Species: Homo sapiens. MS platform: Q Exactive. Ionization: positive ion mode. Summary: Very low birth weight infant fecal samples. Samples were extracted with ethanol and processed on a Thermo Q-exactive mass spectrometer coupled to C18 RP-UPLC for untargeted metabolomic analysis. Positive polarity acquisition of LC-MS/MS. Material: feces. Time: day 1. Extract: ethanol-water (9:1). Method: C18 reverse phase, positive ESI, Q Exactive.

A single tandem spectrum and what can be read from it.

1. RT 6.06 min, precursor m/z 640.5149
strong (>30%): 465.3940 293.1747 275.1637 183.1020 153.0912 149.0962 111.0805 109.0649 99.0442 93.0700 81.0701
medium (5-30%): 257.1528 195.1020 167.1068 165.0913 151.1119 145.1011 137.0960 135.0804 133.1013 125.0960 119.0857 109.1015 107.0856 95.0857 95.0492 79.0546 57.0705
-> [M+NH4]+ of C37H66O7; a weak lead is CCCCCCCCCCCCC(O)C1CCC(C2CCC(C(O)CCCCC(O)CCCCCC3=CC(C)OC3=O)O2)O1 or something close to it. Likely class: Fatty Acyls.
Assigned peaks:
- 465.3940 C29H53O4+ (C8H17NO3 lost)
- 293.1747 C17H25O4+
- 275.1637 C17H23O3+
- 257.1528 C17H21O2+
- 195.1020 C11H15O3+
- 183.1020 C10H15O3+
- 167.1068 C10H15O2+
- 165.0913 C10H13O2+
- 153.0912 C9H13O2+
- 151.1119 C10H15O+
- 149.0962 C10H13O+
- 145.1011 C11H13+
- 137.0960 C9H13O+
- 135.0804 C9H11O+
- 133.1013 C10H13+
- 125.0960 C8H13O+
- 119.0857 C9H11+
- 111.0805 C7H11O+
- 109.1015 C8H13+
- 109.0649 C7H9O+
- 107.0856 C8H11+
- 99.0442 C5H7O2+
- 95.0857 C7H11+
- 95.0492 C6H7O+
- 93.0700 C7H9+
- 81.0701 C6H9+
- 79.0546 C6H7+
- 57.0705 C4H9+
